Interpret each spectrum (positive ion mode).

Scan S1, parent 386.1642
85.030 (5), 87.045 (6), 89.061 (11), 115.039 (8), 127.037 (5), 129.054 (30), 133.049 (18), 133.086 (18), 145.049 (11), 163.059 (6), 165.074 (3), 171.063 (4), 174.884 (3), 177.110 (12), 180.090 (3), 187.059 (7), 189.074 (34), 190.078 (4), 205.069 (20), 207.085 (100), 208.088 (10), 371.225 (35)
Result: Small ions: 89.061 C4H9O2+, 87.045 C4H7O2+. No formula scored well. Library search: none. Retention 26 s.

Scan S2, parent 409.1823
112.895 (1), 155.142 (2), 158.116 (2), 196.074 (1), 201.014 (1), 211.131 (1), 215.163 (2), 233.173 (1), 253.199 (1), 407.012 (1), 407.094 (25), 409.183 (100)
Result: Ion formula probably C16H34KO9+. This ion alone may not settle the call. Retention 27 s.

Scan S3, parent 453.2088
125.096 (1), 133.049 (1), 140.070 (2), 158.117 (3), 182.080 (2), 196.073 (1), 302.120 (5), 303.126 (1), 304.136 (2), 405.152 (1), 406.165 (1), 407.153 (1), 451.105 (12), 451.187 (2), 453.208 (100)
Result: Ion formula probably C18H38KO10+. This ion alone may not settle the call. Retention 29 s.

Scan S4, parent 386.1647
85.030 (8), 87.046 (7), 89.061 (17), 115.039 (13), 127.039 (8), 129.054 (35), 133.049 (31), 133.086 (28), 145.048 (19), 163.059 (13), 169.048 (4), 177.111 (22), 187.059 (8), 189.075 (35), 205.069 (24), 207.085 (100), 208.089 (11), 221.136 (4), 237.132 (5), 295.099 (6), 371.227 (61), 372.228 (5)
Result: Small ions: 89.061 C4H9O2+, 85.030 C4H5O2+. Commonly read as 89.061 (polyethylene glycol unit), though other structures fit. No formula scored well. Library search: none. Retention 30 s.

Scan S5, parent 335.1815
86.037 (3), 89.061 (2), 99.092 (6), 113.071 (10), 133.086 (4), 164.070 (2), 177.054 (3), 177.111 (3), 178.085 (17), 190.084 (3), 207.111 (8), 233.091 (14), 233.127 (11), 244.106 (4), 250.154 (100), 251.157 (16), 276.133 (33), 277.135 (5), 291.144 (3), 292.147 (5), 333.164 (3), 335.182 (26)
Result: Small ions: 99.092 C5H11N2+. Candidate ion formulas, none certain: C14H27N2O7+ 0.15. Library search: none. Retention 33 s.

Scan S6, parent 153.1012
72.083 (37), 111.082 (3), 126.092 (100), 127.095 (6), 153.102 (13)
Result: Ion formula probably C8H13N2O+. May be an in-source fragment. Retention 38 s.
Peaks: 153.102: C8H13N2O+ (precursor); 126.092: C7H12NO+ (HCN lost)

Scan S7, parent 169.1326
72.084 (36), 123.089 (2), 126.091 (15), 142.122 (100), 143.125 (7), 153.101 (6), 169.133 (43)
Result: Likely formula C9H16N2O ([M+H]+, ion C9H17N2O+). Retention 44 s.
Peaks: 169.133: C9H17N2O+ (precursor); 153.101: C8H13N2O+ (CH4 lost); 142.122: C8H16NO+ (HCN lost); 126.091: C7H12NO+ (C2H5N lost)

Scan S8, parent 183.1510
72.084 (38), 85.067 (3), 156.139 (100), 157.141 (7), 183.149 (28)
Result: Ion formula C10H19N2O+; adduct and structure open. Retention 45 s.
Candidates for C10H20N2O2 [M+H-H2O]+, with the chance of each: Valrocemide, CCCC(CCC)C(=O)NCC(N)=O: 0.30; none of these: 0.70
Peaks: 183.149: C10H19N2O+ (precursor); 156.139: C9H18NO+ (HCN lost)

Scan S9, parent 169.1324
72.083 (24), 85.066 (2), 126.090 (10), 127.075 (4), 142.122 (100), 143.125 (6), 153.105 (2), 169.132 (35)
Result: Likely formula C9H16N2O ([M+H]+, ion C9H17N2O+). Retention 45 s.
Peaks: 169.132: C9H17N2O+ (precursor); 142.122: C8H16NO+ (HCN lost); 126.090: C7H12NO+ (C2H5N lost)

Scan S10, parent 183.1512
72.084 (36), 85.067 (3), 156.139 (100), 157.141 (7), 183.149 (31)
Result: Ion formula C10H19N2O+; adduct and structure open. Retention 46 s.
Candidates for C10H20N2O2 [M+H-H2O]+, with the chance of each: Valrocemide, CCCC(CCC)C(=O)NCC(N)=O: 0.30; none of these: 0.70
Peaks: 183.149: C10H19N2O+ (precursor); 156.139: C9H18NO+ (HCN lost)

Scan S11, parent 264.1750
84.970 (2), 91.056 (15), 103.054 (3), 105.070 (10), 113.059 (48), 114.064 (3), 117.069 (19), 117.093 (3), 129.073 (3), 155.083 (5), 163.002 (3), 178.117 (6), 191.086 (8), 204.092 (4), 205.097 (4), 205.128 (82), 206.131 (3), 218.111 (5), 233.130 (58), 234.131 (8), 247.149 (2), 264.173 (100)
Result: Ion formula C19H22N+; adduct and structure open. Retention 47 s.

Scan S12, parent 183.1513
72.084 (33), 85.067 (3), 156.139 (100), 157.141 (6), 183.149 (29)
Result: Ion formula C10H19N2O+; adduct and structure open. Retention 47 s.
Candidates for C10H20N2O2 [M+H-H2O]+, with the chance of each: Valrocemide, CCCC(CCC)C(=O)NCC(N)=O: 0.30; none of these: 0.70
Peaks: 183.149: C10H19N2O+ (precursor); 156.139: C9H18NO+ (HCN lost)

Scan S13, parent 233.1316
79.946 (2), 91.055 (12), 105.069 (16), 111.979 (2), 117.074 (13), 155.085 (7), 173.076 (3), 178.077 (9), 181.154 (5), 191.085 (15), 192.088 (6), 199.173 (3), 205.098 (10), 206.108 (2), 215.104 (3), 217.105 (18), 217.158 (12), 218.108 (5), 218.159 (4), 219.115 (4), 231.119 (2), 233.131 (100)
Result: Ion formula C18H17+; adduct and structure open. A better scan would help confirm this. Retention 48 s.

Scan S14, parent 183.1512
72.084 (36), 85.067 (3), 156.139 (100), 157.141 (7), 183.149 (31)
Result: Likely formula C10H18N2O ([M+H]+, ion C10H19N2O+). A better scan would help confirm this. Retention 48 s.
Peaks: 183.149: C10H19N2O+ (precursor); 156.139: C9H18NO+ (HCN lost)

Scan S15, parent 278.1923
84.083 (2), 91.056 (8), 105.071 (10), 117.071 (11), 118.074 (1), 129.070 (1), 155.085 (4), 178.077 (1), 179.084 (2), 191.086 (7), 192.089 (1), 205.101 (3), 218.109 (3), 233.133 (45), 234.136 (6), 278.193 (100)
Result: Ion formula probably C20H24N+. A better scan would help confirm this. Retention 49 s.
Peaks: 233.133: C18H17+ (C2H7N lost); 205.101: C16H13+ (C4H11N lost); 191.086: C15H11+ (C5H13N lost); 179.084: C14H11+ (C6H13N lost); 155.085: C12H11+; 117.071: C9H9+; 105.071: C8H9+

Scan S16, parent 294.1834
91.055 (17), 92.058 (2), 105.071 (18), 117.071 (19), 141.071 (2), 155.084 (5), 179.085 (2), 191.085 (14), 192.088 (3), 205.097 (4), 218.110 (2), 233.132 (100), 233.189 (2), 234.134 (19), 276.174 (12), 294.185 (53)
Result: [M+H]+ of C20H23NO, probably Amitriptylinoxide, C[N+](C)([O-])CCC=C1c2ccccc2CCc2ccccc21. Likely class: Dibenzocycloheptenes. Retention 49 s.
Candidates for C20H23NO [M+H]+, with the chance of each: Amitriptylinoxide, C[N+](C)([O-])CCC=C1c2ccccc2CCc2ccccc21: 0.81; none of these: 0.19
Peaks: 294.185: C20H24NO+ (precursor); 276.174: C20H22N+ (H2O lost); 233.132: C18H17+ (C2H7NO lost); 191.085: C15H11+; 155.084: C12H11+; 117.071: C9H9+; 105.071: C8H9+; 91.055: C7H7+ benzyl/tropylium

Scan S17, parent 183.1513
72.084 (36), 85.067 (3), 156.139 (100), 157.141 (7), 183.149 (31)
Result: Ion formula C10H19N2O+; adduct and structure open. Retention 50 s.
Candidates for C10H20N2O2 [M+H-H2O]+, with the chance of each: Valrocemide, CCCC(CCC)C(=O)NCC(N)=O: 0.30; none of these: 0.70
Peaks: 183.149: C10H19N2O+ (precursor); 156.139: C9H18NO+ (HCN lost)

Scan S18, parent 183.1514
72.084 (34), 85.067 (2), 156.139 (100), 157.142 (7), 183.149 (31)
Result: Likely formula C10H18N2O ([M+H]+, ion C10H19N2O+). A better scan would help confirm this. Retention 50 s.
Peaks: 183.149: C10H19N2O+ (precursor); 156.139: C9H18NO+ (HCN lost)

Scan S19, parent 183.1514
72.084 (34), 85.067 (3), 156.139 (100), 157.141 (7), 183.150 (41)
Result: Ion formula C10H19N2O+; adduct and structure open. Retention 51 s.
Candidates for C10H20N2O2 [M+H-H2O]+, with the chance of each: Valrocemide, CCCC(CCC)C(=O)NCC(N)=O: 0.30; none of these: 0.70
Peaks: 183.150: C10H19N2O+ (precursor); 156.139: C9H18NO+ (HCN lost)

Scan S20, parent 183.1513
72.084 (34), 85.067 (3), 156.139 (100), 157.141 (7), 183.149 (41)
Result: Likely formula C10H18N2O ([M+H]+, ion C10H19N2O+). A better scan would help confirm this. Retention 51 s.
Peaks: 183.149: C10H19N2O+ (precursor); 156.139: C9H18NO+ (HCN lost)

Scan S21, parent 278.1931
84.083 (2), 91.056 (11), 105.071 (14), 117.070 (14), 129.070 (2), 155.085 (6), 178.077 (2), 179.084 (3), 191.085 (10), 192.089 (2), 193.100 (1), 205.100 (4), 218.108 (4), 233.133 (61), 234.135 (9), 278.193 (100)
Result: Ion formula probably C20H24N+. A better scan would help confirm this. Retention 54 s.
Peaks: 278.193: C20H24N+ (precursor); 233.133: C18H17+ (C2H7N lost); 205.100: C16H13+ (C4H11N lost); 191.085: C15H11+ (C5H13N lost); 179.084: C14H11+ (C6H13N lost); 155.085: C12H11+; 117.070: C9H9+; 105.071: C8H9+; 91.056: C7H7+

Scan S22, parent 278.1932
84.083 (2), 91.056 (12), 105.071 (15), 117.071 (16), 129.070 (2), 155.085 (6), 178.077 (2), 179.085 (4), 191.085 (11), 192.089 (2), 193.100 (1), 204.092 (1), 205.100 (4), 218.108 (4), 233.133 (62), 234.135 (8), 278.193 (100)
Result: Ion formula probably C20H24N+. A better scan would help confirm this. Retention 54 s.
Peaks: 278.193: C20H24N+ (precursor); 233.133: C18H17+ (C2H7N lost); 205.100: C16H13+ (C4H11N lost); 191.085: C15H11+ (C5H13N lost); 179.085: C14H11+ (C6H13N lost); 155.085: C12H11+; 117.071: C9H9+; 105.071: C8H9+; 91.056: C7H7+

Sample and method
Species: Euphorbia milii
MS platform: Maxis II q-TOF
Preparation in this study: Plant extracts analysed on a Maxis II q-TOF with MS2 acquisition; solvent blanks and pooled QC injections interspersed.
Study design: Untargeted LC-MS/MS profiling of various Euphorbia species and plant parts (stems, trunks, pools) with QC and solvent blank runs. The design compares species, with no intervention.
This injection: material: stem
Dataset: Various plant parts
MassIVE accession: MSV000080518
